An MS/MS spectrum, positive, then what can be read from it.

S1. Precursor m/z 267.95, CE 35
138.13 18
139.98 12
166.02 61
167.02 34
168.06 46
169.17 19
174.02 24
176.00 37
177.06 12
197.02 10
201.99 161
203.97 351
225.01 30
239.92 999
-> Reads as inorganic or metal-containing ion. Estimated probability 0.80. Retention time: 0.1 min.

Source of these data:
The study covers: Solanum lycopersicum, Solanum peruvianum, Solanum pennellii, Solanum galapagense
MS platform: LTQ-FT (Thermo Fisher Scientific)
Sample: cultivar: LA0372; tissue: fruit; organism: Solanum peruvianum
Dataset: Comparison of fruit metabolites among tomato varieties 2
